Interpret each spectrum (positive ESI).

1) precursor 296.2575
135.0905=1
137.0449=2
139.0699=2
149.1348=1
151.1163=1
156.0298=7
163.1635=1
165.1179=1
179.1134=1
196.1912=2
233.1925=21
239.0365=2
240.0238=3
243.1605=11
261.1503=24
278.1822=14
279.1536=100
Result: Ion formula probably C18H34NO2+. Much of the strong signal is not assigned to this ion. tR 406 s.

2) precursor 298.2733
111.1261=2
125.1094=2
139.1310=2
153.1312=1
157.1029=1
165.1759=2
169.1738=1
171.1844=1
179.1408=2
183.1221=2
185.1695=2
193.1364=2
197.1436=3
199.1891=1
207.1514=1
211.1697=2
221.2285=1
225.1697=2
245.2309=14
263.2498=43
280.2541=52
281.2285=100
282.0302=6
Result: Ion formula probably C18H36NO2+. Much of the strong signal is not assigned to this ion. tR 407 s.

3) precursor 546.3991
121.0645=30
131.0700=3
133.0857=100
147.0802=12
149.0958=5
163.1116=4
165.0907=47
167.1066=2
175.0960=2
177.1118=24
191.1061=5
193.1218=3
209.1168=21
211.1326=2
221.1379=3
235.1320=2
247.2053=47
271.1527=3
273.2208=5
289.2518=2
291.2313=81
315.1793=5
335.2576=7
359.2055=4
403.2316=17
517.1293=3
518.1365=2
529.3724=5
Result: [M+NH4]+ of C29H52O8; a weak lead is CCCCCCCCCc1ccc(OCCOCCOCCOCCOCCOCCOCCO)cc1 or something close to it. (p = 0.51). tR 407 s.
Chance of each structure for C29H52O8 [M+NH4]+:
- CCCCCCCCCc1ccc(OCCOCCOCCOCCOCCOCCOCCO)cc1: 0.21
- CCCCCCC(C)(C)c1ccc(OCCOCCOCCOCCOCCOCCOCCO)cc1: 0.17
- not listed: 0.62
Fragment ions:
- m/z 121.0645 C8H9O+
- m/z 147.0802 C10H11O+
- m/z 149.0958 C10H13O+
- m/z 165.0907 C10H13O2+
- m/z 191.1061 C12H15O2+
- m/z 209.1168 C12H17O3+
- m/z 247.2053 C17H27O+
- m/z 273.2208 C19H29O+
- m/z 291.2313 C19H31O2+
- m/z 315.1793 C16H27O6+
- m/z 359.2055 C18H31O7+ loss of C11H25NO
- m/z 403.2316 C20H35O8+ loss of C9H21N
- m/z 529.3724 C29H53O8+ loss of NH3

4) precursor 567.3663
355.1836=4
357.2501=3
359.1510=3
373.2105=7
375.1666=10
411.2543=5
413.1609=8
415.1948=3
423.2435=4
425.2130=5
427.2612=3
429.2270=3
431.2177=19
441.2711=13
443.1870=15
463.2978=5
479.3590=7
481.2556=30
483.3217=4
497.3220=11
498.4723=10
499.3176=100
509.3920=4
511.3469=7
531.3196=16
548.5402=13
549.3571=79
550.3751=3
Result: C35H51O6+; most likely C35H50O6 as [M+H]+. No structure assigned. This scan alone may not settle the call. (p = 0.79). tR 408 s.
Fragment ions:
- m/z 463.2978 C34H39O+ loss of CH12O5
- m/z 481.2556 C29H37O6+ loss of C6H14
- m/z 499.3176 C34H43O3+ loss of CH8O3
- m/z 549.3571 C35H49O5+ loss of H2O

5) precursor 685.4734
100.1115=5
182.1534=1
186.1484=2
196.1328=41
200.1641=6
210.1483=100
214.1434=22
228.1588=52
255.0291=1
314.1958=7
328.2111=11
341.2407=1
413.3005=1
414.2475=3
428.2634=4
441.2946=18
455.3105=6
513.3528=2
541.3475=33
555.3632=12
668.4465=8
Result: C35H65N4O9+; most likely C35H61N3O9 as [M+NH4]+. No structure assigned. Likely class: Peptidomimetics. (p = 0.98). tR 409 s.
Chance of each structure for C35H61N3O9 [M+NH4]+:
- Enniatin A1, CCC(C)C1C(=O)OC(C(C)C)C(=O)N(C)C(C(C)CC)C(=O)OC(C(C)C)C(=O)N(C)C(C(C)C)C(=O)OC(C(C)C)C(=O)N1C: 0.10
- CCC(C)C1C(=O)OC(C(C)C)C(=O)N(C)C(CC(C)C)C(=O)OC(C(C)C)C(=O)N(C)C(C(C)C)C(=O)OC(C(C)C)C(=O)N1C: 0.03
- not listed: 0.87
Fragment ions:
- m/z 100.1115 C6H14N+
- m/z 196.1328 C11H18NO2+
- m/z 200.1641 C11H22NO2+
- m/z 210.1483 C12H20NO2+
- m/z 214.1434 C11H20NO3+
- m/z 228.1588 C12H22NO3+
- m/z 314.1958 C16H28NO5+
- m/z 328.2111 C17H30NO5+
- m/z 428.2634 C22H38NO7+
- m/z 441.2946 C23H41N2O6+
- m/z 455.3105 C24H43N2O6+
- m/z 541.3475 C28H49N2O8+ loss of C7H16N2O
- m/z 555.3632 C29H51N2O8+ loss of C6H14N2O
- m/z 668.4465 C35H62N3O9+ loss of NH3

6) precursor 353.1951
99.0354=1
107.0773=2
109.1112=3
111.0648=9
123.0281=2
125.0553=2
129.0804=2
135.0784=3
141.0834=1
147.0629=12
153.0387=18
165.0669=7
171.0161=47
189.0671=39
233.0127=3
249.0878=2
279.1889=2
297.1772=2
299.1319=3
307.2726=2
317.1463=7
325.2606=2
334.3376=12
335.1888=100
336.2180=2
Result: Composition C19H29O6+; not identified further. This scan alone may not settle the call. tR 410 s.

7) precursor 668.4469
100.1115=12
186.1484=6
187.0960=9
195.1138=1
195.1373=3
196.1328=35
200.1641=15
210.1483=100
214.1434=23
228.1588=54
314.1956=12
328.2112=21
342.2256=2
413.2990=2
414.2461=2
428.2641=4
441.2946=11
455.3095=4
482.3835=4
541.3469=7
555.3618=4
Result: [M+H]+ of C35H61N3O9; a weak lead is CCC(C)C1C(=O)OC(C(C)C)C(=O)N(C)C(CC(C)C)C(=O)OC(C(C)C)C(=O)N(C)C(C(C)C)C(=O)OC(C(C)C)C(=O)N1C or something close to it. Likely class: Peptidomimetics. (p = 0.52). tR 411 s.
Chance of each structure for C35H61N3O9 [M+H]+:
- Enniatin A1, CCC(C)C1C(=O)OC(C(C)C)C(=O)N(C)C(C(C)CC)C(=O)OC(C(C)C)C(=O)N(C)C(C(C)C)C(=O)OC(C(C)C)C(=O)N1C: 0.30
- CCC(C)C1C(=O)OC(C(C)C)C(=O)N(C)C(CC(C)C)C(=O)OC(C(C)C)C(=O)N(C)C(C(C)C)C(=O)OC(C(C)C)C(=O)N1C: 0.07
- Enniatin E, CCC(C)C1C(=O)OC(C(C)C)C(=O)N(C)C(C(C)C)C(=O)OC(C(C)C)C(=O)N(C)C(CC(C)C)C(=O)OC(C(C)C)C(=O)N1C: 0.04
- CCC(C)C1C(=O)OC(C(C)C)C(=O)N(C)C(C(C)C)C(=O)OC(C(C)C)C(=O)N(C)C(C(C)C)C(=O)OC(CC(C)C)C(=O)N1C: 0.03
- not listed: 0.56
Fragment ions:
- m/z 100.1115 C6H14N+
- m/z 186.1484 C10H20NO2+
- m/z 187.0960 C9H15O4+
- m/z 196.1328 C11H18NO2+
- m/z 200.1641 C11H22NO2+
- m/z 210.1483 C12H20NO2+
- m/z 214.1434 C11H20NO3+
- m/z 228.1588 C12H22NO3+
- m/z 314.1956 C16H28NO5+
- m/z 328.2112 C17H30NO5+
- m/z 428.2641 C22H38NO7+
- m/z 441.2946 C23H41N2O6+
- m/z 482.3835 C28H52NO5+ loss of C7H10N2O4
- m/z 541.3469 C28H49N2O8+ loss of C7H13NO
- m/z 555.3618 C29H51N2O8+ loss of C6H11NO

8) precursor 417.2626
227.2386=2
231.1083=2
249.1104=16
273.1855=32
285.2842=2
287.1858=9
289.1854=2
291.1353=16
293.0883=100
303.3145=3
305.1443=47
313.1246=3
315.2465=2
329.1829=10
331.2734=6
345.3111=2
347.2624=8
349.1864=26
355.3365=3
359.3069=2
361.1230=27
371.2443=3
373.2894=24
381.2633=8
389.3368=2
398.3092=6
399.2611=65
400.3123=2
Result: Composition C25H37O5+; not identified further. This scan alone may not settle the call. Much of the strong signal is not assigned to this ion. tR 412 s.

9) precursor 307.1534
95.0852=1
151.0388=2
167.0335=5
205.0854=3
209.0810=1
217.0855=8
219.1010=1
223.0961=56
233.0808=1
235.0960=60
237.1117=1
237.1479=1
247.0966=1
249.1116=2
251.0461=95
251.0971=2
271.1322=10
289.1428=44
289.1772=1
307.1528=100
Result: C17H23O5+; most likely C17H22O5 as [M+H]+. No structure assigned. (p = 0.85). tR 413 s.
Fragment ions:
- m/z 167.0335 C8H7O4+ loss of C9H16O
- m/z 217.0855 C13H13O3+ loss of C4H10O2
- m/z 223.0961 C12H15O4+ loss of C5H8O
- m/z 235.0960 C13H15O4+ loss of C4H8O
- m/z 271.1322 C17H19O3+ loss of 2 H2O
- m/z 289.1428 C17H21O4+ loss of H2O
- m/z 307.1528 C17H23O5+ precursor

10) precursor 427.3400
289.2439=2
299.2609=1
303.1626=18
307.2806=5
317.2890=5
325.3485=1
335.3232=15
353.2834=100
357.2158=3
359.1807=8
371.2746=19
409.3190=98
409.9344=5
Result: Ion formula probably C25H47O5+. This scan alone may not settle the call. Much of the strong signal is not assigned to this ion. tR 415 s.

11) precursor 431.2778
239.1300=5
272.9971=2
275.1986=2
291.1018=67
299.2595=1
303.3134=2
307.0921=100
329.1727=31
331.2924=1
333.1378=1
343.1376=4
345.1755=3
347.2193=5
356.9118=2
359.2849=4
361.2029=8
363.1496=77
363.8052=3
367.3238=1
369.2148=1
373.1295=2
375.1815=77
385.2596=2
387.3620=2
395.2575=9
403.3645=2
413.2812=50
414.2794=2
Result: Composition C26H39O5+; not identified further. This scan alone may not settle the call. Much of the strong signal is not assigned to this ion. tR 415 s.

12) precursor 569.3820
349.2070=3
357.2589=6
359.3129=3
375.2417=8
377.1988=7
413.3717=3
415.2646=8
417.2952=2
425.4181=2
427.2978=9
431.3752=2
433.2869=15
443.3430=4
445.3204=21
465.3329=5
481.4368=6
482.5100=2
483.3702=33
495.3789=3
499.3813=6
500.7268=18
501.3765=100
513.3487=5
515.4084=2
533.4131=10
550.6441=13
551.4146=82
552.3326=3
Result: Composition C35H53O6+; not identified further. This scan alone may not settle the call. Much of the strong signal is not assigned to this ion. tR 419 s.

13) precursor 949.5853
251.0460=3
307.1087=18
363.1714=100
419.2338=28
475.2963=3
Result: Ion formula probably C56H87O8P2+. (p = 0.76). tR 420 s.
Chance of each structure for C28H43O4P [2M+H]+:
- bis(2,4-ditert-butylphenyl) hydrogen phosphate, CC(C)(C)c1ccc(OP(=O)(O)Oc2ccc(C(C)(C)C)cc2C(C)(C)C)c(C(C)(C)C)c1: 0.30
- bis(2,6-ditert-butylphenyl) hydrogen phosphate, CC(C)(C)c1cccc(C(C)(C)C)c1OP(=O)(O)Oc1c(C(C)(C)C)cccc1C(C)(C)C: 0.06
- bis(2,3-ditert-butylphenyl) hydrogen phosphate, CC(C)(C)c1cccc(OP(=O)(O)Oc2cccc(C(C)(C)C)c2C(C)(C)C)c1C(C)(C)C: 0.03
- not listed: 0.61
Fragment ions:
- m/z 307.1087 C16H20O4P+
- m/z 363.1714 C20H28O4P+
- m/z 419.2338 C24H36O4P+

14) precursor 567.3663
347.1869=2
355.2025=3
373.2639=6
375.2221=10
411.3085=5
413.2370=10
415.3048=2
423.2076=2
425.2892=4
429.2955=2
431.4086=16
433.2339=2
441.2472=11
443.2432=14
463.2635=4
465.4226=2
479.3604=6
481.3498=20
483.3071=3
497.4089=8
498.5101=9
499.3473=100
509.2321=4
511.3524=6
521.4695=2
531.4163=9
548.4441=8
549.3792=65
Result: Composition C35H51O6+; not identified further. This scan alone may not settle the call. Much of the strong signal is not assigned to this ion. tR 421 s.

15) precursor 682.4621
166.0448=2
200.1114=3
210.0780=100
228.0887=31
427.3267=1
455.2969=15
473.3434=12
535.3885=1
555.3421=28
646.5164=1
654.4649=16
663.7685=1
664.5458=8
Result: [M+H]+ of C36H63N3O9; a weak lead is Enniatin A, CCC(C)C1C(=O)OC(C(C)C)C(=O)N(C)C(C(C)CC)C(=O)OC(C(C)C)C(=O)N(C)C(C(C)CC)C(=O)OC(C(C)C)C(=O)N1C or something close to it. Likely class: Peptidomimetics. This scan alone may not settle the call. (p = 0.70). tR 423 s.
Chance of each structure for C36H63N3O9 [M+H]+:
- Enniatin A, CCC(C)C1C(=O)OC(C(C)C)C(=O)N(C)C(C(C)CC)C(=O)OC(C(C)C)C(=O)N(C)C(C(C)CC)C(=O)OC(C(C)C)C(=O)N1C: 0.70
- not listed: 0.30
Fragment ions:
- m/z 210.0780 C13H10N2O+•
- m/z 228.0887 C13H12N2O2+•
- m/z 455.2969 C20H43N2O9+
- m/z 654.4649 C35H64N3O8+ loss of CO

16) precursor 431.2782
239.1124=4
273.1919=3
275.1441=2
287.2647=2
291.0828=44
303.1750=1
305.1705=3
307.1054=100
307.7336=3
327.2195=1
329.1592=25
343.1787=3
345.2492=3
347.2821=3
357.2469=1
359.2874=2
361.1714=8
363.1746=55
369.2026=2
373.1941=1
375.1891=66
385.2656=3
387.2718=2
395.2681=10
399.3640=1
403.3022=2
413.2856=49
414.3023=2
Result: Composition C26H39O5+; not identified further. This scan alone may not settle the call. Much of the strong signal is not assigned to this ion. tR 426 s.

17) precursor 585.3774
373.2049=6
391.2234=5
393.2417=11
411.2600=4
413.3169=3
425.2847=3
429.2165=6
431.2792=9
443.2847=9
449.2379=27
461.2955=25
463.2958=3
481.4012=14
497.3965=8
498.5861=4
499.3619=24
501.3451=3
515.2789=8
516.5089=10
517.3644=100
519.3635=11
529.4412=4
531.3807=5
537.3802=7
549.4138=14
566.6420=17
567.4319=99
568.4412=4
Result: Composition C35H53O7+; not identified further. This scan alone may not settle the call. Much of the strong signal is not assigned to this ion. tR 427 s.

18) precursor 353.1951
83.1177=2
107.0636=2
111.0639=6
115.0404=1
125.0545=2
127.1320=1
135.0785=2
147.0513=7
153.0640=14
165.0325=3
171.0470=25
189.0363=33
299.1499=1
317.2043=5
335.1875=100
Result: Composition C19H29O6+; not identified further. This scan alone may not settle the call. tR 427 s.

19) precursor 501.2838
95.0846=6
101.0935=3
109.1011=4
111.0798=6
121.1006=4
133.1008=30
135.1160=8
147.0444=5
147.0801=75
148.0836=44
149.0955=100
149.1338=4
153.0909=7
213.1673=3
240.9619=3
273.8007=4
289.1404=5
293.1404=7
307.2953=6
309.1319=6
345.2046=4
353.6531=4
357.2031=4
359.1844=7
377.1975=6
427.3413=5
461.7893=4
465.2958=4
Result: C29H41O7+; most likely C29H40O7 as [M+H]+. No structure assigned. (p = 0.74). tR 428 s.
Fragment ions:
- m/z 95.0846 C7H11+
- m/z 111.0798 C7H11O+
- m/z 121.1006 C9H13+
- m/z 133.1008 C10H13+
- m/z 135.1160 C10H15+
- m/z 147.0444 C9H7O2+
- m/z 147.0801 C10H11O+
- m/z 149.0955 C10H13O+
- m/z 153.0909 C9H13O2+
- m/z 309.1319 C16H21O6+ loss of C13H20O
- m/z 345.2046 C21H29O4+ loss of C8H12O3
- m/z 359.1844 C21H27O5+ loss of C8H14O2

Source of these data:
Source given for the study: soil microbial community
Mass spectrometer: LTQ Orbitrap Velos Pro
Material: arid grassland soil
Method: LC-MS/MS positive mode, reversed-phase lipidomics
Time: 0 min after wet-up
Treatment: dry soil, no rewetting
Dataset: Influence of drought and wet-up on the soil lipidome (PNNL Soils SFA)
